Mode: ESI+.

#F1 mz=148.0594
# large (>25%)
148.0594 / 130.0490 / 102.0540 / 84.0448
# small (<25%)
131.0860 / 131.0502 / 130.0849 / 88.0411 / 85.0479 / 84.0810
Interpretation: Likely glutamic acid, NC(CCC(=O)O)C(=O)O (C5H9NO4, [M+H]+). Class: Carboxylic acids and derivatives. Confidence 0.77. RT = 0.3 min.
Fragment ions: 84.0448 C4H6NO+ (CH2O2 + H2O lost); 102.0540 C4H8NO2+ (CH2O2 lost); 130.0490 C5H8NO3+ (H2O lost); 148.0594 C5H10NO4+ (precursor)
Ranked candidates for C5H9NO4 [M+H]+: glutamic acid, NC(CCC(=O)O)C(=O)O 0.77; something else 0.23

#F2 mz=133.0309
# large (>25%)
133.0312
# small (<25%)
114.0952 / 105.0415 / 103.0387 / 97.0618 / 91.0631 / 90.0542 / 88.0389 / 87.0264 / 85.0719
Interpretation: The ion is C5H9O2S+. This scan alone may not settle the call. RT = 0.4 min

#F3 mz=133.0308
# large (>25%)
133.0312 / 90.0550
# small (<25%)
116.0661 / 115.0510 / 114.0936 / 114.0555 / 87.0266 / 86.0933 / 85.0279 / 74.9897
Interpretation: The ion is C5H9O2S+. This scan alone may not settle the call. RT = 0.4 min

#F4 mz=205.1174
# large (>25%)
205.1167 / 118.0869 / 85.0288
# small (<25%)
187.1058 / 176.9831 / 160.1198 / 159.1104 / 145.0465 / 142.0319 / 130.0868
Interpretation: Ion formula probably C8H17N2O4+. Confidence 0.59. RT = 0.4 min.
Fragment ions: 85.0288 C4H5O2+ (C4H12N2O2 lost); 118.0869 C5H12NO2+ (C3H5NO2 lost); 130.0868 C6H12NO2+ (C2H5NO2 lost); 187.1058 C8H15N2O3+ (H2O lost); 205.1167 C8H17N2O4+ (precursor)

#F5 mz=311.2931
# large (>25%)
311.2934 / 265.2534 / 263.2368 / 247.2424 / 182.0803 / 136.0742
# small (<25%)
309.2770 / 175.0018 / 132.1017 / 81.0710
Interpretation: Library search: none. Formula: undetermined. Fragments with one fitting formula: 81.0710 C6H9+. RT = 0.4 min

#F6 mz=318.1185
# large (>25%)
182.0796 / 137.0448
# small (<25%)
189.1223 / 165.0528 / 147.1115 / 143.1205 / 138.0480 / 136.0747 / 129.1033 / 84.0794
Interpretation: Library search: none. Formula: undetermined. RT = 0.5 min

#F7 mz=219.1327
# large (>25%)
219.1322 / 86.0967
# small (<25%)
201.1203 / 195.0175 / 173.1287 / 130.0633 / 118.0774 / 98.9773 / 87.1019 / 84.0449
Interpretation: C9H19N2O4+; most likely C9H18N2O4 as [M+H]+. No structure assigned. Class: Carboxylic acids and derivatives. Confidence 0.83. RT = 0.5 min.
Fragment ions: 84.0449 C4H6NO+ (C5H13NO3 lost); 86.0967 C5H12N+ (C4H7NO4 lost); 130.0633 C9H8N+ (H11NO4 lost); 173.1287 C8H17N2O2+ (CH2O2 lost); 219.1322 C9H19N2O4+ (precursor)

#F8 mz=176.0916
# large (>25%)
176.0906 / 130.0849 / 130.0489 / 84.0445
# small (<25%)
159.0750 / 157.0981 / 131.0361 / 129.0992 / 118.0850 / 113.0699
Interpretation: [M+H]+ of C7H13NO4; best candidate, uncertain: Poly(gamma-ethyl L-glutamate), CCOC(=O)CCC(N)C(=O)O. Class: Carboxylic acids and derivatives. Confidence 0.59. RT = 0.5 min.
Fragment ions: 84.0445 C4H6NO+ (C3H8O3 lost); 118.0850 C5H12NO2+ (C2H2O2 lost); 130.0489 C5H8NO3+ (C2H6O lost); 130.0849 C6H12NO2+ (CH2O2 lost); 176.0906 C7H14NO4+ (precursor)
Ranked candidates for C7H13NO4 [M+H]+: Poly(gamma-ethyl L-glutamate), CCOC(=O)CCC(N)C(=O)O 0.59; 2-(ethylamino)pentanedioic acid, CCNC(CCC(=O)O)C(=O)O 0.04; 4-amino-5-ethoxy-5-oxopentanoic acid, CCOC(=O)C(N)CCC(=O)O 0.03; something else 0.34

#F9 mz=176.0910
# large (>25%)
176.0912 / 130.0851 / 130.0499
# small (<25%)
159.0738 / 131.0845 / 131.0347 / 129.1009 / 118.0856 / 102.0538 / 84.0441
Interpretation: [M+H]+ of C7H13NO4; best candidate, uncertain: Poly(gamma-ethyl L-glutamate), CCOC(=O)CCC(N)C(=O)O. Class: Carboxylic acids and derivatives. Confidence 0.58. RT = 0.5 min.
Fragment ions: 84.0441 C4H6NO+ (C3H8O3 lost); 102.0538 C4H8NO2+ (C3H6O2 lost); 118.0856 C5H12NO2+ (C2H2O2 lost); 130.0499 C5H8NO3+ (C2H6O lost); 130.0851 C6H12NO2+ (CH2O2 lost); 131.0347 C5H7O4+ (C2H7N lost); 176.0912 C7H14NO4+ (precursor)
Ranked candidates for C7H13NO4 [M+H]+: Poly(gamma-ethyl L-glutamate), CCOC(=O)CCC(N)C(=O)O 0.58; 2-(ethylamino)pentanedioic acid, CCNC(CCC(=O)O)C(=O)O 0.04; 4-amino-5-ethoxy-5-oxopentanoic acid, CCOC(=O)C(N)CCC(=O)O 0.03; something else 0.35

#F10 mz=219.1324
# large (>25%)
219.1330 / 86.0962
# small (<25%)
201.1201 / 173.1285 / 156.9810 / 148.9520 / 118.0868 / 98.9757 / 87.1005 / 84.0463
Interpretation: Ion formula probably C9H19N2O4+. Class: Carboxylic acids and derivatives. Confidence 0.59. RT = 0.5 min.
Fragment ions: 86.0962 C5H12N+ (C4H7NO4 lost); 118.0868 C5H12NO2+ (C4H7NO2 lost); 173.1285 C8H17N2O2+ (CH2O2 lost); 219.1330 C9H19N2O4+ (precursor)

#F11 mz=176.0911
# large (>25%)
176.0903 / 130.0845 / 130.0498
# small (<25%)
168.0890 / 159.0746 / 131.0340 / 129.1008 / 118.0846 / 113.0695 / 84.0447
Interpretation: [M+H]+ of C7H13NO4; best candidate, uncertain: Poly(gamma-ethyl L-glutamate), CCOC(=O)CCC(N)C(=O)O. Class: Carboxylic acids and derivatives. Confidence 0.59. RT = 0.5 min.
Fragment ions: 84.0447 C4H6NO+ (C3H8O3 lost); 118.0846 C5H12NO2+ (C2H2O2 lost); 130.0498 C5H8NO3+ (C2H6O lost); 130.0845 C6H12NO2+ (CH2O2 lost); 131.0340 C5H7O4+ (C2H7N lost); 176.0903 C7H14NO4+ (precursor)
Ranked candidates for C7H13NO4 [M+H]+: Poly(gamma-ethyl L-glutamate), CCOC(=O)CCC(N)C(=O)O 0.59; 2-(ethylamino)pentanedioic acid, CCNC(CCC(=O)O)C(=O)O 0.04; 4-amino-5-ethoxy-5-oxopentanoic acid, CCOC(=O)C(N)CCC(=O)O 0.03; something else 0.34

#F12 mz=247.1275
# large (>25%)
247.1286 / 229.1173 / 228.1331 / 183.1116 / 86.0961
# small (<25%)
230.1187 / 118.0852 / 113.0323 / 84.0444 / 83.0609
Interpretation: [M+H]+ of C10H18N2O5; a weak lead is H-glu-val-oh, CC(C)C(NC(=O)C(N)CCC(=O)O)C(=O)O or something close to it. Class: Carboxylic acids and derivatives. Confidence 0.53. RT = 0.5 min.
Fragment ions: 83.0609 C4H7N2+ (C6H12O5 lost); 84.0444 C4H6NO+ (C6H13NO4 lost); 86.0961 C5H12N+ (C5H7NO5 lost); 118.0852 C5H12NO2+ (C5H7NO3 lost); 183.1116 C9H15N2O2+ (CH2O2 + H2O lost); 229.1173 C10H17N2O4+ (H2O lost); 247.1286 C10H19N2O5+ (precursor)
Ranked candidates for C10H18N2O5 [M+H]+: H-glu-val-oh, CC(C)C(NC(=O)C(N)CCC(=O)O)C(=O)O 0.53; gamma-glutamylvaline, CC(C)C(NC(=O)CCC(N)C(=O)O)C(=O)O 0.04; something else 0.43

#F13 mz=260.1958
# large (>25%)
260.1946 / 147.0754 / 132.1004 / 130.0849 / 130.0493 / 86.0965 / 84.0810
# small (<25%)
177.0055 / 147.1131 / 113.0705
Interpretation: [M+H]+ of C12H25N3O3; a weak lead is Lysyl-Isoleucine, CCC(C)C(NC(=O)C(N)CCCCN)C(=O)O or something close to it. Class: Carboxylic acids and derivatives. Confidence 0.59. RT = 0.5 min.
Fragment ions: 84.0810 C5H10N+ (C7H16N2O3 lost); 86.0965 C5H12N+ (C7H14N2O3 lost); 113.0705 C5H9N2O+ (C7H17NO2 lost); 130.0493 C5H8NO3+ (C7H18N2 lost); 130.0849 C6H12NO2+ (C6H14N2O lost); 132.1004 C6H14NO2+ (C6H12N2O lost); 147.0754 C5H11N2O3+ (C7H15N lost); 147.1131 C6H15N2O2+ (C6H11NO lost); 260.1946 C12H26N3O3+ (precursor)

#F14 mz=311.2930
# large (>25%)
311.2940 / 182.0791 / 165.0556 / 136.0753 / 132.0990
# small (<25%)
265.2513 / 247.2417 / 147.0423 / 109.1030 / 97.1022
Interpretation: The ion is C20H39O2+. This scan alone may not settle the call. Some main peaks are unassigned, so the spectrum may be mixed. RT = 0.6 min

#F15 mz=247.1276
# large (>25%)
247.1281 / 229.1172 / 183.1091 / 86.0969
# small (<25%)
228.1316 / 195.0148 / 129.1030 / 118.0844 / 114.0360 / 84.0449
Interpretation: [M+H]+ of C10H18N2O5; a weak lead is H-glu-val-oh, CC(C)C(NC(=O)C(N)CCC(=O)O)C(=O)O or something close to it. Class: Carboxylic acids and derivatives. Confidence 0.53. RT = 0.6 min.
Fragment ions: 84.0449 C4H6NO+ (C6H13NO4 lost); 86.0969 C5H12N+ (C5H7NO5 lost); 118.0844 C5H12NO2+ (C5H7NO3 lost); 129.1030 C6H13N2O+ (C4H6O4 lost); 229.1172 C10H17N2O4+ (H2O lost); 247.1281 C10H19N2O5+ (precursor)
Ranked candidates for C10H18N2O5 [M+H]+: H-glu-val-oh, CC(C)C(NC(=O)C(N)CCC(=O)O)C(=O)O 0.53; gamma-glutamylvaline, CC(C)C(NC(=O)CCC(N)C(=O)O)C(=O)O 0.04; something else 0.43

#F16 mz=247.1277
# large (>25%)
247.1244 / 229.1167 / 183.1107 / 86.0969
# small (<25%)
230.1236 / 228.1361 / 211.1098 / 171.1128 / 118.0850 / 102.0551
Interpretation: [M+H]+ of C10H18N2O5; a weak lead is H-glu-val-oh, CC(C)C(NC(=O)C(N)CCC(=O)O)C(=O)O or something close to it. Class: Carboxylic acids and derivatives. Confidence 0.51. RT = 0.6 min.
Fragment ions: 86.0969 C5H12N+ (C5H7NO5 lost); 102.0551 C4H8NO2+ (C6H11NO3 lost); 118.0850 C5H12NO2+ (C5H7NO3 lost); 171.1128 C8H15N2O2+ (C2H4O3 lost); 183.1107 C9H15N2O2+ (CH2O2 + H2O lost); 229.1167 C10H17N2O4+ (H2O lost)
Ranked candidates for C10H18N2O5 [M+H]+: H-glu-val-oh, CC(C)C(NC(=O)C(N)CCC(=O)O)C(=O)O 0.51; gamma-glutamylvaline, CC(C)C(NC(=O)CCC(N)C(=O)O)C(=O)O 0.04; something else 0.45

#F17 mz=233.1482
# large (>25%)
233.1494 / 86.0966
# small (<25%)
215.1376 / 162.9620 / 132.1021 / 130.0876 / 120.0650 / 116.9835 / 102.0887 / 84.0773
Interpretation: C10H21N2O4+; most likely C10H20N2O4 as [M+H]+. No structure assigned. Class: Carboxylic acids and derivatives. Confidence 0.82. RT = 0.6 min.
Fragment ions: 86.0966 C5H12N+ (C5H9NO4 lost); 120.0650 C4H10NO3+ (C6H11NO lost); 132.1021 C6H14NO2+ (C4H7NO2 lost); 215.1376 C10H19N2O3+ (H2O lost); 233.1494 C10H21N2O4+ (precursor)

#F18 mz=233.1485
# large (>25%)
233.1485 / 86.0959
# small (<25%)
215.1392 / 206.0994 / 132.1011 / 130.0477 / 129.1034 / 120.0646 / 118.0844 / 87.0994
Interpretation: C10H21N2O4+; most likely C10H20N2O4 as [M+H]+. No structure assigned. Class: Carboxylic acids and derivatives. Confidence 0.81. RT = 0.6 min.
Fragment ions: 86.0959 C5H12N+ (C5H9NO4 lost); 118.0844 C5H12NO2+ (C5H9NO2 lost); 120.0646 C4H10NO3+ (C6H11NO lost); 130.0477 C5H8NO3+ (C5H13NO lost); 132.1011 C6H14NO2+ (C4H7NO2 lost); 215.1392 C10H19N2O3+ (H2O lost); 233.1485 C10H21N2O4+ (precursor)

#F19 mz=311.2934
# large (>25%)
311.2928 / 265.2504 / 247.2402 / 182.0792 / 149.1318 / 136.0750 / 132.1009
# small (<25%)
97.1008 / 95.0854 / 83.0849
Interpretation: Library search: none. Formula: undetermined. Mass differences fit C2H6O to 265.2504. Fragments with one fitting formula: 97.1008 C7H13+, 95.0854 C7H11+, 83.0849 C6H11+. RT = 0.6 min

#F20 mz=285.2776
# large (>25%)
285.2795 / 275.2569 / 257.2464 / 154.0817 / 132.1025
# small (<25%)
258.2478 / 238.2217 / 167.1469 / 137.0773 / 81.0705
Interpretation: Ion formula probably C18H37O2+. RT = 0.6 min

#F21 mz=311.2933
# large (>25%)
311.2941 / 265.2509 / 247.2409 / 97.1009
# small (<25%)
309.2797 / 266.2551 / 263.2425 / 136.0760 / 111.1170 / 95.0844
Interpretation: C20H39O2+; most likely C20H38O2 as [M+H]+. No structure assigned. Class: Fatty Acyls. Confidence 0.75. RT = 0.6 min.
Fragment ions: 95.0844 C7H11+; 97.1009 C7H13+; 111.1170 C8H15+; 247.2409 C18H31+ (C2H8O2 lost); 265.2509 C18H33O+ (C2H6O lost); 311.2941 C20H39O2+ (precursor)

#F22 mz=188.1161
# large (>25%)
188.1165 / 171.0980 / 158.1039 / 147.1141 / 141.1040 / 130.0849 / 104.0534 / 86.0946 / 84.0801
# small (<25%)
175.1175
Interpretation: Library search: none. Formula: undetermined. Fragments with one fitting formula: 84.0801 C5H10N+. Commonly read as 84.0801 (lysine or pipecolate immonium), though other structures fit. RT = 0.6 min

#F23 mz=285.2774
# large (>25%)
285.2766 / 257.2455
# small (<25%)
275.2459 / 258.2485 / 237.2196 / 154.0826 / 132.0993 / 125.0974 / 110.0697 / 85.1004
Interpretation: [M+H]+ of C18H36O2; a weak lead is ethyl hexadecanoate, CCCCCCCCCCCCCCCC(=O)OCC or something close to it. Class: Fatty Acyls. Confidence 0.56. RT = 0.6 min.
Fragment ions: 85.1004 C6H13+; 237.2196 C16H29O+ (C2H8O lost); 257.2455 C16H33O2+ (C2H4 lost); 285.2766 C18H37O2+ (precursor)
Ranked candidates for C18H36O2 [M+H]+: ethyl hexadecanoate, CCCCCCCCCCCCCCCC(=O)OCC 0.26; stearic acid, CCCCCCCCCCCCCCCCCC(=O)O 0.08; something else 0.66

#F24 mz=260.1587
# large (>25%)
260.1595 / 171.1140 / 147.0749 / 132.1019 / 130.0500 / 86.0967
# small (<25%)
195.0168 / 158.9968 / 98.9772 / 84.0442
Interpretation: The ion is C11H22N3O4+. This scan alone may not settle the call. RT = 0.6 min

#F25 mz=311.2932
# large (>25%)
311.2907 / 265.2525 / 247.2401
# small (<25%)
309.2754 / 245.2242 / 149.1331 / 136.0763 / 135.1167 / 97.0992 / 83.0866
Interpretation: Likely the lipid FA 18:1 ethyl ester (C20H38O2, [M+H]+). Confidence 0.87. RT = 0.6 min.
Fragment ions: 83.0866 C6H11+; 97.0992 C7H13+; 135.1167 C10H15+ (C10H24O2 lost); 149.1331 C11H17+ (C9H22O2 lost); 245.2242 C18H29+ (C2H10O2 lost); 247.2401 C18H31+ (C2H8O2 lost); 265.2525 C18H33O+ (C2H6O lost); 311.2907 C20H39O2+ (precursor)

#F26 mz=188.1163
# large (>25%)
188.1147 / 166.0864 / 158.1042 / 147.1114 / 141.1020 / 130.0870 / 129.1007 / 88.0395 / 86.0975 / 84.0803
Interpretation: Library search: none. Formula: undetermined. Mass differences fit CH2O to 158.1042. Fragments with one fitting formula: 130.0870 C6H12NO2+, 86.0975 C5H12N+, 84.0803 C5H10N+. Commonly read as 86.0975 (leucine or isoleucine immonium), 84.0803 (lysine or pipecolate immonium), though other structures fit. RT = 0.6 min

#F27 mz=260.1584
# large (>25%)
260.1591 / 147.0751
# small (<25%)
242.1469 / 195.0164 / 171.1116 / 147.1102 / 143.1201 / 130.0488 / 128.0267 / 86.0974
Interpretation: The ion is C11H22N3O4+. This scan alone may not settle the call. RT = 0.6 min

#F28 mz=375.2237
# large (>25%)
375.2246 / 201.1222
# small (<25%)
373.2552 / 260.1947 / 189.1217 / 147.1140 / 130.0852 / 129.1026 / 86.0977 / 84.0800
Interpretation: Ion formula probably C21H31N2O4+. This scan alone may not settle the call. Confidence 0.74. RT = 0.6 min.
Fragment ions: 84.0800 C5H10N+; 129.1026 C6H13N2O+; 130.0852 C6H12NO2+; 189.1217 C8H17N2O3+ (C13H14O lost); 201.1222 C9H17N2O3+ (C12H14O lost); 375.2246 C21H31N2O4+ (precursor)

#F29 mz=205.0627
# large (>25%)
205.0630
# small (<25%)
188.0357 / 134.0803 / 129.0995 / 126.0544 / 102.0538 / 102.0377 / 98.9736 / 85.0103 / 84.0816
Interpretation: Ion formula probably C7H13N2O3S+. Confidence 0.61. RT = 0.6 min.
Fragment ions: 84.0816 C5H10N+ (C2H3NO3S lost); 85.0103 C4H5S+ (C3H8N2O3 lost); 102.0377 C4H8NS+ (C3H5NO3 lost); 102.0538 C4H8NO2+ (C3H5NOS lost); 126.0544 C6H8NO2+ (CH5NOS lost); 134.0803 C5H12NO3+ (C2HNS lost); 188.0357 C7H10NO3S+ (NH3 lost); 205.0630 C7H13N2O3S+ (precursor)

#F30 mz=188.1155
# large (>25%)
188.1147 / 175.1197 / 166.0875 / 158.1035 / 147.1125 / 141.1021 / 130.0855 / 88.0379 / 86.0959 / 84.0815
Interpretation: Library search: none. Formula: undetermined. Mass differences fit CH2O to 158.1035. Fragments with one fitting formula: 86.0959 C5H12N+, 84.0815 C5H10N+. Commonly read as 86.0959 (leucine or isoleucine immonium), 84.0815 (lysine or pipecolate immonium), though other structures fit. RT = 0.6 min

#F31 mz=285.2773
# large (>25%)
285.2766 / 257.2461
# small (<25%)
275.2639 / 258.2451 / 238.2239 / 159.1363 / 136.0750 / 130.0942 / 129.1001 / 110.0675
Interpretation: Ion formula probably C18H37O2+. Class: Fatty Acyls. Confidence 0.86. RT = 0.6 min.
Fragment ions: 159.1363 C9H19O2+ (C9H18 lost); 257.2461 C16H33O2+ (C2H4 lost); 285.2766 C18H37O2+ (precursor)
Ranked candidates for C18H36O2 [M+H]+: ethyl hexadecanoate, CCCCCCCCCCCCCCCC(=O)OCC 0.26; stearic acid, CCCCCCCCCCCCCCCCCC(=O)O 0.08; something else 0.66

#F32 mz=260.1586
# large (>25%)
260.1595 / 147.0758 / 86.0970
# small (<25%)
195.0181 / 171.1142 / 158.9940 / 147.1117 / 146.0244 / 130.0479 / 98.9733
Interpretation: C11H22N3O4+; most likely C11H21N3O4 as [M+H]+. No structure assigned. This scan alone may not settle the call. Confidence 0.72. RT = 0.7 min.
Fragment ions: 86.0970 C5H12N+ (C6H10N2O4 lost); 130.0479 C5H8NO3+ (C6H14N2O lost); 147.0758 C5H11N2O3+ (C6H11NO lost); 147.1117 C6H15N2O2+ (C5H7NO2 lost); 260.1595 C11H22N3O4+ (precursor)
Ranked candidates for C11H21N3O4 [M+H]+: leucyl-glutamine, CC(C)CC(N)C(=O)NC(CCC(N)=O)C(=O)O 0.10; 5-amino-4-[[(2S)-2-aminohexanoyl]amino]-5-oxopentanoic acid, CCCCC(N)C(=O)NC(CCC(=O)O)C(N)=O 0.03; something else 0.87

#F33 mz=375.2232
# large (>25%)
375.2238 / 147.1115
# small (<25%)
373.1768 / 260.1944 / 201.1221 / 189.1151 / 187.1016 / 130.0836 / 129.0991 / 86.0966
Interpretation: Ion formula probably C16H31N4O6+. Confidence 0.58. RT = 0.7 min.
Fragment ions: 86.0966 C5H12N+; 147.1115 C6H15N2O2+; 201.1221 C9H17N2O3+ (C7H14N2O3 lost); 260.1944 C12H26N3O3+ (C4H5NO3 lost); 375.2238 C16H31N4O6+ (precursor)
Ranked candidates for C16H30N4O6 [M+H]+: aspartylisoleucyllysine, CCC(C)C(NC(=O)C(N)CC(=O)O)C(=O)NC(CCCCN)C(=O)O 0.21; aspartylleucyllysine, CC(C)CC(NC(=O)C(N)CC(=O)O)C(=O)NC(CCCCN)C(=O)O 0.05; glutamylvalyllysine, CC(C)C(NC(=O)C(N)CCC(=O)O)C(=O)NC(CCCCN)C(=O)O 0.04; something else 0.70

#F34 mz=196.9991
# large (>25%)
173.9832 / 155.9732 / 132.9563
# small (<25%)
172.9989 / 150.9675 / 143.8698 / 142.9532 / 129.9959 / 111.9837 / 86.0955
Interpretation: Reads as inorganic or metal-containing ion. Confidence 0.80. RT = 0.7 min

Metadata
Species: Mus musculus
Instrument: maXis
Preparation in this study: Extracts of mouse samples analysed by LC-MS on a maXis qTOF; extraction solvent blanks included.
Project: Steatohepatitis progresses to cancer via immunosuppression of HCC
